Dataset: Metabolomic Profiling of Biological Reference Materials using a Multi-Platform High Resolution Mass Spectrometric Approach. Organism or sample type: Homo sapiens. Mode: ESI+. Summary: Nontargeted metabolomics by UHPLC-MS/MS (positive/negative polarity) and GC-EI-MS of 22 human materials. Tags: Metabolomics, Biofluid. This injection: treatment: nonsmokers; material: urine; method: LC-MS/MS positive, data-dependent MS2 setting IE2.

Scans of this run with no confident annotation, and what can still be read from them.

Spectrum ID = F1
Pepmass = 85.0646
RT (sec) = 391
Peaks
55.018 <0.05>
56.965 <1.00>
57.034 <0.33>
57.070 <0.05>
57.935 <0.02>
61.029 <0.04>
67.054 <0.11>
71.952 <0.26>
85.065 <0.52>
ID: C5H9O+; most likely C5H8O as [M+H]+. No structure assigned.

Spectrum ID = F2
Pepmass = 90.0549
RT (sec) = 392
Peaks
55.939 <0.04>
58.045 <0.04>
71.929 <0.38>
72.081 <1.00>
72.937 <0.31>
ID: Ion formula probably C3H8NO2+. Some main peaks are unassigned, so the spectrum may be mixed.

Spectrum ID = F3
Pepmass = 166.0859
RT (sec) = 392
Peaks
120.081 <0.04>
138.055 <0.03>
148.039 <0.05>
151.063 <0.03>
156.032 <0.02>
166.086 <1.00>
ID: C9H12NO2+; most likely C9H11NO2 as [M+H]+. No structure assigned.
Annotated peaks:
  m/z 120.081 C8H10N+ loss of CH2O2
  m/z 138.055 C7H8NO2+ loss of C2H4
  m/z 151.063 C8H9NO2+•
  m/z 166.086 precursor
Ranked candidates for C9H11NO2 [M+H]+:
  Phenylalanine, NC(Cc1ccccc1)C(=O)O, p=0.30
  8-methyl-3,4-dihydro-2H-1,4-benzoxazin-6-ol, Cc1cc(O)cc2c1OCCN2, p=0.06
  other, p=0.64

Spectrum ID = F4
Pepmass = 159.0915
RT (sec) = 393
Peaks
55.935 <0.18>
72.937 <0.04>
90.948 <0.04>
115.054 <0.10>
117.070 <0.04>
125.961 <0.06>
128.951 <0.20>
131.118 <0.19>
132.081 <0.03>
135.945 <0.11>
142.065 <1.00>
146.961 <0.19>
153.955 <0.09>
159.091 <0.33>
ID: C10H11N2+; most likely C10H10N2 as [M+H]+. No structure assigned.
Annotated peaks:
  m/z 115.054 C9H7+ loss of CH4N2
  m/z 142.065 C10H8N+ loss of NH3
  m/z 159.091 precursor

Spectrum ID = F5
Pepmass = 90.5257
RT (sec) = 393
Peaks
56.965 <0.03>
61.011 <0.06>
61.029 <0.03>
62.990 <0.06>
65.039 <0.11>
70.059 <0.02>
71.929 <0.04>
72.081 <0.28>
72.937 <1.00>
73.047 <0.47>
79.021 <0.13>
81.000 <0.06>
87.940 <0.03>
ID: No confident match or formula.

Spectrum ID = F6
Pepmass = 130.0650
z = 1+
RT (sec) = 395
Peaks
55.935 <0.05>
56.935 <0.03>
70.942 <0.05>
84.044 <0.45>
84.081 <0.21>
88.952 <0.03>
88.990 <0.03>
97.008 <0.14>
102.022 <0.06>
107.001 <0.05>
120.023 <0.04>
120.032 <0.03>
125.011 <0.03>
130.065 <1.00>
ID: Ion formula probably C9H8N+.

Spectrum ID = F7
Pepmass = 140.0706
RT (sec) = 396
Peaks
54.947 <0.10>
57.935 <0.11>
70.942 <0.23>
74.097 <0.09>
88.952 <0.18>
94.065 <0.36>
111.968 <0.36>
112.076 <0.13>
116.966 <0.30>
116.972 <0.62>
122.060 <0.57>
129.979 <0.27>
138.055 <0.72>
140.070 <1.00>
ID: Ion formula C7H10NO2+; adduct and structure open.

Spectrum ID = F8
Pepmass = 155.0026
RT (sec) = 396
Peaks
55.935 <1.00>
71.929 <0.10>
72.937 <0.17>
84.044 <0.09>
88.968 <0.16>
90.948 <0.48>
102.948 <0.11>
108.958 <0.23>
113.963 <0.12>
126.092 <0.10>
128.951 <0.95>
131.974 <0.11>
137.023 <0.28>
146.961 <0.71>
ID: Reads as inorganic or metal-containing ion.

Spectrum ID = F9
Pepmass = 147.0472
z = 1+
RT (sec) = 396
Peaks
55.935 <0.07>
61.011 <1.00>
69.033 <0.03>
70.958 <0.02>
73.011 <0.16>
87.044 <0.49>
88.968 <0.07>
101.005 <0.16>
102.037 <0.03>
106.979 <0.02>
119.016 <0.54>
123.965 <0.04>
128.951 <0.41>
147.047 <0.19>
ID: Ion formula probably C6H11O2S+.
Annotated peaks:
  m/z 61.011 C2H5S+ loss of C4H6O2
  m/z 73.011 C3H5S+ loss of C3H6O2
  m/z 87.044 C4H7O2+ loss of C2H4S
  m/z 88.968 C2HO2S+ loss of C4H10
  m/z 101.005 C4H5OS+ loss of C2H6O
  m/z 119.016 C4H7O2S+ loss of C2H4
  m/z 147.047 precursor

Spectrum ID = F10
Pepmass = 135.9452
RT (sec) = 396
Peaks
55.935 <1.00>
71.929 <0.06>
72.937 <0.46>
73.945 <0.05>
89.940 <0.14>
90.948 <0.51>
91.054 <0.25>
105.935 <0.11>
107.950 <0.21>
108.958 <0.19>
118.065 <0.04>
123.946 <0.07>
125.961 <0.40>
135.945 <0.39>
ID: Reads as inorganic or metal-containing ion.

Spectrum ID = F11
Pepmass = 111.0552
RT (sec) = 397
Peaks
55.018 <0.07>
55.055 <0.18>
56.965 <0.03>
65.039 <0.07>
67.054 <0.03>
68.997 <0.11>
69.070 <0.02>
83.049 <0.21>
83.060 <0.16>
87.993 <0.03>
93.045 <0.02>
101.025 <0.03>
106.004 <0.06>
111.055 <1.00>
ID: Ion formula C5H7N2O+; adduct and structure open.

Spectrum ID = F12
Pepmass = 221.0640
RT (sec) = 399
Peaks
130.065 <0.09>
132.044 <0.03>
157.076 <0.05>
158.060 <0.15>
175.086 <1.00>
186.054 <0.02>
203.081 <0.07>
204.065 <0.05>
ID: Ion formula C7H10N4NaO3+; adduct and structure open. This ion alone may not settle the call. Some main peaks are unassigned, so the spectrum may be mixed.

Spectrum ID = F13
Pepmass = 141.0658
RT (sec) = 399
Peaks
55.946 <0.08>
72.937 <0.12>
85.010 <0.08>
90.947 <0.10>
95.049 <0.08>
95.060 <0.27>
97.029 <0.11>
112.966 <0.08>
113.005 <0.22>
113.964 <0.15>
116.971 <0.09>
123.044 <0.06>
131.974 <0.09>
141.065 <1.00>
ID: C6H9N2O2+; most likely C6H8N2O2 as [M+H]+. No structure assigned.

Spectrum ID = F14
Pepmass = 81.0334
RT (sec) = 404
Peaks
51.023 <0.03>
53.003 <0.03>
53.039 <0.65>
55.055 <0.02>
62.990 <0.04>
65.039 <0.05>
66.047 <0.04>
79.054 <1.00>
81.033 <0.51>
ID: Ion formula C5H5O+; adduct and structure open.

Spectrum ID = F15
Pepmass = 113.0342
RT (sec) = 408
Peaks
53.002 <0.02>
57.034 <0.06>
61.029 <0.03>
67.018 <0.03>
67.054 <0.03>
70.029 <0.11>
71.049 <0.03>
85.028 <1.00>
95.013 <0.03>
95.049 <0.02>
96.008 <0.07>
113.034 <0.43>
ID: C4H5N2O2+; most likely C4H4N2O2 as [M+H]+. No structure assigned.

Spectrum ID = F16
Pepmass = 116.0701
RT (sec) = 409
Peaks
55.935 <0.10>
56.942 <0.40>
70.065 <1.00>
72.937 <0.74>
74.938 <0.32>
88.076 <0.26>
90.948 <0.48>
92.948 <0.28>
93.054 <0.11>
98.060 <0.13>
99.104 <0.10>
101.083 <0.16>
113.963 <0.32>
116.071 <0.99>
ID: Likely Proline, O=C(O)C1CCCN1 (C5H9NO2, [M+H]+).

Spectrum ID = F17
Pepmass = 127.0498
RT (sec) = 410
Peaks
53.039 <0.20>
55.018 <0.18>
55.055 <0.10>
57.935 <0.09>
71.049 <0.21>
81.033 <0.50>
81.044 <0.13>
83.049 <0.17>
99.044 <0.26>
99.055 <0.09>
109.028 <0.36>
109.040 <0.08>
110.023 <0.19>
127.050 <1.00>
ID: C5H7N2O2+; most likely C5H6N2O2 as [M+H]+. No structure assigned.
Annotated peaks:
  m/z 53.039 C4H5+ loss of CH2N2O2
  m/z 55.018 C3H3O+ loss of C2H4N2O
  m/z 55.055 C4H7+ loss of CN2O2
  m/z 71.049 C4H7O+ loss of CN2O
  m/z 81.044 C4H5N2+ loss of CH2O2
  m/z 99.055 C4H7N2O+ loss of CO
  m/z 109.040 C5H5N2O+ loss of H2O
  m/z 110.023 C5H4NO2+ loss of NH3
  m/z 127.050 precursor

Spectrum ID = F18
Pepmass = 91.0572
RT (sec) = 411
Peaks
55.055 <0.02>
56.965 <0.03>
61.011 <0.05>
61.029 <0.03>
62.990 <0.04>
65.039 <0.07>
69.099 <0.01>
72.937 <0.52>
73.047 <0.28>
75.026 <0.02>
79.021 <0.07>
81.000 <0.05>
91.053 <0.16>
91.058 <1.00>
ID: Losses from the precursor: H2O to 73.047.

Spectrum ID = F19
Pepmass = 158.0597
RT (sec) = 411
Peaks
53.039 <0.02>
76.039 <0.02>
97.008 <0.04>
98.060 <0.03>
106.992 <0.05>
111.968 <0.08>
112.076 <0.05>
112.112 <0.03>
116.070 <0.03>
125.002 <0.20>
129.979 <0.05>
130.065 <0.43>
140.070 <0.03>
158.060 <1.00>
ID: Ion formula C10H8NO+; adduct and structure open. Possibly formed in the source.

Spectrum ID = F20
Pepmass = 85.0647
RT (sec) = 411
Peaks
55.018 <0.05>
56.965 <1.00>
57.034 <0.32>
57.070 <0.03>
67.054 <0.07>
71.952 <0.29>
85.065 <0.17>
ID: C5H9O+; most likely C5H8O as [M+H]+. No structure assigned.

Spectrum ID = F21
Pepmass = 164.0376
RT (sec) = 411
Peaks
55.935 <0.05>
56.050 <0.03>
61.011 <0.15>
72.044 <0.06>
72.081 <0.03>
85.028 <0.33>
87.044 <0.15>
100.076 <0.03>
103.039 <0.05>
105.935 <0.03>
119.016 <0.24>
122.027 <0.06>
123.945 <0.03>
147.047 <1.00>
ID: Ion formula probably C5H10NO3S+.

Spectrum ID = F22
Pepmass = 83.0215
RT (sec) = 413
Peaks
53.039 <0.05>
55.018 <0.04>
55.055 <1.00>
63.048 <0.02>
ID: Ion formula probably CH4N2NaO+.

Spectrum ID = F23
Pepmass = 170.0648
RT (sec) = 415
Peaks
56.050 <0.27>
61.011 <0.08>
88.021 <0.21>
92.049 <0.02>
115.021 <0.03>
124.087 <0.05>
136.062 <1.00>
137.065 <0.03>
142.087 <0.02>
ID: Small ions: 56.050 C3H6N+.

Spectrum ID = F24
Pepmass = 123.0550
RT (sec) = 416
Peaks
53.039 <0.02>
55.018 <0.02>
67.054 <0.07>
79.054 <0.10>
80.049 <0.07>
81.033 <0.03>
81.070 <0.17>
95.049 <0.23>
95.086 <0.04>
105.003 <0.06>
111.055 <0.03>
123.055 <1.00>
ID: Ion formula C6H7N2O+; adduct and structure open.

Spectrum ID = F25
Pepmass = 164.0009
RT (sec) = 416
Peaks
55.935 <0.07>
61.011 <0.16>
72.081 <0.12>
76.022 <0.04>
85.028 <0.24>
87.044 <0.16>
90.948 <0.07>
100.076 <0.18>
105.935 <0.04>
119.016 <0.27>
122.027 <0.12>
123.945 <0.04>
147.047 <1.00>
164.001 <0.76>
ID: Small ions: 85.028 C4H5O2+.

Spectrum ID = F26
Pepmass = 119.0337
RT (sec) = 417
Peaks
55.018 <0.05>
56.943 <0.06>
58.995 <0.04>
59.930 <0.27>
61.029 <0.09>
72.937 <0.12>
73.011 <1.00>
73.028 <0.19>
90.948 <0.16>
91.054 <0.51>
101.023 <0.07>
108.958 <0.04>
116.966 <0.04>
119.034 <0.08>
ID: C4H7O4+; most likely C4H6O4 as [M+H]+. No structure assigned. Some main peaks are unassigned, so the spectrum may be mixed.

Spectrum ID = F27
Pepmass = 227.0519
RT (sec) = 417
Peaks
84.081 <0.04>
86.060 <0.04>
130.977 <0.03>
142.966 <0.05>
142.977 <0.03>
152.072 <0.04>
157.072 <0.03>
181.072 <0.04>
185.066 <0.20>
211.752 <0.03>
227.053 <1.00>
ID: Unknown.

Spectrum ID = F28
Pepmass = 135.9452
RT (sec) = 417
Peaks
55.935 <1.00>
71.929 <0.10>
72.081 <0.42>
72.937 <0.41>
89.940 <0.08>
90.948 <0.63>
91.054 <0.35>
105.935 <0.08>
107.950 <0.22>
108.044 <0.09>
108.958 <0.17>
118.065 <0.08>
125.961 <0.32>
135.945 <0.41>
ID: Reads as inorganic or metal-containing ion.

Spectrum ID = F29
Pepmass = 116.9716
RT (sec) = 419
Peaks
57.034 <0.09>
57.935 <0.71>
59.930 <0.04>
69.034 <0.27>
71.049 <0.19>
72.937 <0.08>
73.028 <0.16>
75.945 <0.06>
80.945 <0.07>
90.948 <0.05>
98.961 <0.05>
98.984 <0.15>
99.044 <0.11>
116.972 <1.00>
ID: Reads as inorganic or metal-containing ion. A better scan would help confirm this.
